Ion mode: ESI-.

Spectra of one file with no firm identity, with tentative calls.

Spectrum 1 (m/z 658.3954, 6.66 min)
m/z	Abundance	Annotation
88.0404	0.09	C3H6NO2-
193.1348	0.09	C11H17N2O-
228.1716	0.08	C11H22N3O2-
323.2094	0.07	C16H27N4O3-
327.2036	0.18	C15H27N4O4-
341.2192	0.26	C16H29N4O4-
348.2654	0.07	C20H34N3O2-
410.2407	0.07	C19H32N5O5-
497.3711	0.17	C26H49N4O5-
622.4187	0.79	C32H56N5O7- (HCl lost)
658.3958	1.00	C32H57ClN5O7- precursor
What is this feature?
C32H57ClN5O7-; most likely C32H57N5O7 as [M+Cl]-. No structure assigned.
Chance of each structure for C32H57N5O7 [M+Cl]-: 0.09 emericellamide F, CCCCCCCCC(C)C1CC(=O)NCC(=O)NC(C(C)C)C(=O)NC(CC(C)C)C(=O)NC(C)C(=O)NC(C)C(=O)O1 | 0.08 emericellamide E, CCCCCCCCCC1OC(=O)C(C)NC(=O)C(C)NC(=O)C(CC(C)C)NC(=O)C(C(C)C)NC(=O)CNC(=O)C1C | 0.83 not listed

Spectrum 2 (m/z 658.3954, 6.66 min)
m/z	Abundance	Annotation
327.2036	0.18	C15H27N4O4-
341.2195	0.12	C16H29N4O4-
497.3703	0.12	C26H49N4O5-
622.4184	0.87	C32H56N5O7- (HCl lost)
658.3956	1.00	C32H57ClN5O7- precursor
Annotation?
C32H57ClN5O7-; most likely C32H57N5O7 as [M+Cl]-. No structure assigned.

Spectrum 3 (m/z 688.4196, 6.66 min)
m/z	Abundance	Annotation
295.2276	0.62	C18H31O3-
296.2309	0.11
686.4255	0.08
688.4196	1.00	C35H63NO10P- precursor
Best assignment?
Tentative composition C35H63NO10P-.

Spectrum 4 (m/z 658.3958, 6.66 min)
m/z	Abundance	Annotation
88.0404	0.21	C3H6NO2-
115.0878	0.09	C5H11N2O-
129.1035	0.05	C6H13N2O-
154.0985	0.08	C7H12N3O-
193.1348	0.09	C11H17N2O-
210.1614	0.14	C11H20N3O-
228.1716	0.16	C11H22N3O2-
267.1824	0.07	C13H23N4O2-
327.2035	0.17	C15H27N4O4-
341.2191	0.08	C16H29N4O4-
410.2401	0.05	C19H32N5O5-
497.3716	0.16
622.4189	1.00	C32H56N5O7- (HCl lost)
658.3953	0.09	C32H57ClN5O7- precursor
Best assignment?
C32H57ClN5O7-; most likely C32H57N5O7 as [M+Cl]-. No structure assigned.
Chance of each structure for C32H57N5O7 [M+Cl]-: 0.09 emericellamide F, CCCCCCCCC(C)C1CC(=O)NCC(=O)NC(C(C)C)C(=O)NC(CC(C)C)C(=O)NC(C)C(=O)NC(C)C(=O)O1 | 0.08 emericellamide E, CCCCCCCCCC1OC(=O)C(C)NC(=O)C(C)NC(=O)C(CC(C)C)NC(=O)C(C(C)C)NC(=O)CNC(=O)C1C | 0.83 not listed

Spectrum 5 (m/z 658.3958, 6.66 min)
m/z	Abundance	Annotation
88.0403	0.22	C3H6NO2-
115.0876	0.11	C5H11N2O-
193.1344	0.13	C11H17N2O-
210.1612	0.19	C11H20N3O-
228.1715	0.19	C11H22N3O2-
327.2035	0.15	C15H27N4O4-
341.2193	0.23	C16H29N4O4-
497.3712	0.24	C26H49N4O5-
622.4191	1.00	C32H56N5O7- (HCl lost)
What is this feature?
C32H57ClN5O7-; most likely C32H57N5O7 as [M+Cl]-. No structure assigned.
Chance of each structure for C32H57N5O7 [M+Cl]-: 0.09 emericellamide F, CCCCCCCCC(C)C1CC(=O)NCC(=O)NC(C(C)C)C(=O)NC(CC(C)C)C(=O)NC(C)C(=O)NC(C)C(=O)O1 | 0.08 emericellamide E, CCCCCCCCCC1OC(=O)C(C)NC(=O)C(C)NC(=O)C(CC(C)C)NC(=O)C(C(C)C)NC(=O)CNC(=O)C1C | 0.83 not listed

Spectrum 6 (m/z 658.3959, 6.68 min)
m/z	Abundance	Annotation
88.0404	0.08	C3H6NO2-
172.1093	0.05	C7H14N3O2-
193.1348	0.06	C11H17N2O-
228.1720	0.06	C11H22N3O2-
285.1929	0.05	C13H25N4O3-
309.1935	0.05	C15H25N4O3-
327.2040	0.20	C15H27N4O4-
341.2196	0.12	C16H29N4O4-
348.2660	0.06	C20H34N3O2-
410.2410	0.06	C19H32N5O5-
497.3712	0.12	C26H49N4O5-
622.4191	0.89	C32H56N5O7- (HCl lost)
658.3965	1.00	C32H57ClN5O7- precursor
Best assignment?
C32H57ClN5O7-; most likely C32H57N5O7 as [M+Cl]-. No structure assigned. Likely class: Peptidomimetics.
Chance of each structure for C32H57N5O7 [M+Cl]-: 0.09 emericellamide F, CCCCCCCCC(C)C1CC(=O)NCC(=O)NC(C(C)C)C(=O)NC(CC(C)C)C(=O)NC(C)C(=O)NC(C)C(=O)O1 | 0.08 emericellamide E, CCCCCCCCCC1OC(=O)C(C)NC(=O)C(C)NC(=O)C(CC(C)C)NC(=O)C(C(C)C)NC(=O)CNC(=O)C1C | 0.83 not listed

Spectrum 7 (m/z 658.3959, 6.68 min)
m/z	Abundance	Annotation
61.9881	0.06
88.0405	0.09	C3H6NO2-
193.1345	0.07	C11H17N2O-
228.1716	0.07	C11H22N3O2-
285.1923	0.06	C13H25N4O3-
323.2085	0.06
327.2036	0.17	C15H27N4O4-
341.2195	0.23	C16H29N4O4-
348.2654	0.06	C20H34N3O2-
410.2403	0.06	C19H32N5O5-
497.3708	0.16	C26H49N4O5-
622.4188	0.71	C32H56N5O7- (HCl lost)
658.3959	1.00	C32H57ClN5O7- precursor
What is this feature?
C32H57ClN5O7-; most likely C32H57N5O7 as [M+Cl]-. No structure assigned.
Chance of each structure for C32H57N5O7 [M+Cl]-: 0.09 emericellamide F, CCCCCCCCC(C)C1CC(=O)NCC(=O)NC(C(C)C)C(=O)NC(CC(C)C)C(=O)NC(C)C(=O)NC(C)C(=O)O1 | 0.08 emericellamide E, CCCCCCCCCC1OC(=O)C(C)NC(=O)C(C)NC(=O)C(CC(C)C)NC(=O)C(C(C)C)NC(=O)CNC(=O)C1C | 0.83 not listed

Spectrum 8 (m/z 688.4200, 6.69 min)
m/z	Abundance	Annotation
78.9589	0.05	O3P-
97.0658	0.04	C6H9O-
122.9852	0.02
125.0971	0.64	C8H13O-
168.0433	0.04	C4H11NO4P-
169.0868	0.03	C9H13O3-
187.0982	0.02
201.1132	0.63	C10H17O4-
279.2329	0.61	C18H31O2-
504.3114	0.05
629.3464	0.09	C32H54O10P- (C3H9N lost)
688.4205	1.00	C35H63NO10P- precursor
Annotation?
Tentative composition C35H63NO10P-.

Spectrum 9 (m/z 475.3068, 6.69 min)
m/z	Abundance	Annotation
275.2382	0.17	C19H31O-
279.2333	1.00	C18H31O2-
475.3091	0.74	C28H43O6- precursor
What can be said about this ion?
Tentative composition C28H43O6-.

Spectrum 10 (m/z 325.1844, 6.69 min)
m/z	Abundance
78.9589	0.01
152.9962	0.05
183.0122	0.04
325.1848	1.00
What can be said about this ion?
The ion is C18H29O3S-. This scan alone may not settle the call.

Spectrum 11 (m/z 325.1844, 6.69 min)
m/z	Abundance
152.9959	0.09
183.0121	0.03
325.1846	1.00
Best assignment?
The ion is C18H29O3S-. This scan alone may not settle the call.

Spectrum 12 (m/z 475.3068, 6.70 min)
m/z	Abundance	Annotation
78.9589	0.31
279.2332	1.00	C18H31O2-
339.2694	0.25	C24H35O-
475.3084	0.88	C28H43O6- precursor
What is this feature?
Tentative composition C28H43O6-.

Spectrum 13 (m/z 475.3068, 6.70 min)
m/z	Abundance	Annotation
71.0500	0.20	C4H7O-
78.9589	0.33
275.2385	0.21	C19H31O-
279.2333	1.00	C18H31O2-
475.3094	0.37	C28H43O6- precursor
Annotation?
The ion is C28H43O6-. This scan alone may not settle the call.

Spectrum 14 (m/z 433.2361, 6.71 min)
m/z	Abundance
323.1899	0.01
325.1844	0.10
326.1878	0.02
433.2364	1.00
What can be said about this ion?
The ion is C21H38O7P-. This scan alone may not settle the call.

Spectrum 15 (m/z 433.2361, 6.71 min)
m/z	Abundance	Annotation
78.9589	0.21	O3P-
152.9959	1.00	C3H6O5P-
433.2367	0.80	C21H38O7P- precursor
Which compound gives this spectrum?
Tentatively the lipid LPA 18:2 (C21H39O7P, [M-H]-).

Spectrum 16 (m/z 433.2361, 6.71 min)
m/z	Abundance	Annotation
78.9591	0.21	O3P-
152.9961	1.00	C3H6O5P-
433.2358	0.56	C21H38O7P- precursor
Annotation?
Tentatively the lipid LPA 18:2 (C21H39O7P, [M-H]-).

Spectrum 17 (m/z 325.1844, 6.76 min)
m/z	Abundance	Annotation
78.9590	0.08
152.9960	0.10
183.0123	0.82	C8H7O3S-
325.1847	1.00	C18H29O3S- precursor
Annotation?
Tentative composition C18H29O3S-.
Chance of each structure for C18H30O3S [M-H]-: 0.30 Dodecylbenzenesulfonic acid, CCCCCCCCCCCCc1ccc(S(=O)(=O)O)cc1 | 0.06 4-dodecan-3-ylbenzenesulfonic acid, CCCCCCCCCC(CC)c1ccc(S(=O)(=O)O)cc1 | 0.64 not listed

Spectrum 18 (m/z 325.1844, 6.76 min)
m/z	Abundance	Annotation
152.9959	0.07
183.0122	0.73	C8H7O3S-
197.0278	0.11	C9H9O3S-
325.1845	1.00	C18H29O3S- precursor
What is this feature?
Tentatively Dodecylbenzenesulfonic acid, CCCCCCCCCCCCc1ccc(S(=O)(=O)O)cc1 or a related isomer (C18H30O3S, [M-H]-).
Chance of each structure for C18H30O3S [M-H]-: 0.43 Dodecylbenzenesulfonic acid, CCCCCCCCCCCCc1ccc(S(=O)(=O)O)cc1 | 0.10 4-dodecan-3-ylbenzenesulfonic acid, CCCCCCCCCC(CC)c1ccc(S(=O)(=O)O)cc1 | 0.07 2-dodecylbenzenesulfonic acid, CCCCCCCCCCCCc1ccccc1S(=O)(=O)O | 0.40 not listed

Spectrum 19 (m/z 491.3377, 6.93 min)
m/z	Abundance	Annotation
59.0136	0.37	C2H3O2-
78.9589	0.11
136.9646	0.09
152.9959	0.48
159.0663	0.80	C7H11O4-
299.2380	0.22	C21H31O-
331.2644	0.11	C22H35O2-
415.3221	0.13	C27H43O3- (C2H4O3 lost)
433.2362	0.16
459.3118	1.00	C28H43O5- (CH4O lost)
491.3307	0.23
What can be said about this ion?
Tentative composition C29H47O6-.

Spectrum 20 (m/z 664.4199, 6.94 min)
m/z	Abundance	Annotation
78.9589	0.04	O3P-
97.0658	0.03	C6H9O-
125.0972	0.53	C8H13O-
168.0430	0.03	C4H11NO4P-
187.0978	0.02
201.1132	0.53	C10H17O4-
255.2330	0.50	C16H31O2-
480.3097	0.05	C23H47NO7P-
605.3466	0.09	C30H54O10P- (C3H9N lost)
664.4205	1.00	C33H63NO10P- precursor
Best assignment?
Tentatively the lipid PC 25:1;O2 (C33H64NO10P, [M-H]-).

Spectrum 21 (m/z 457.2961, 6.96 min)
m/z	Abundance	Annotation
117.0194	0.23	C4H5O4-
313.1810	0.21	C20H25O3-
369.2068	0.05	C23H29O4- (C5H12O lost)
413.1977	0.05
457.2967	1.00	C28H41O5- precursor
What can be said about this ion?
C28H41O5-; most likely C28H42O5 as [M-H]-. No structure assigned.

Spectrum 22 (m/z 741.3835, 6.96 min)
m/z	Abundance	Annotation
125.0972	0.09	C8H13O-
152.9959	0.02	C3H6O5P-
187.0977	0.15	C9H15O4-
223.0014	0.01	C6H8O7P-
241.0120	0.09	C6H10O8P-
255.2331	0.05	C16H31O2-
741.3838	1.00	C34H62O15P- precursor
What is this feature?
Probably PI 25:1;O2, C34H63O15P, as [M-H]-.
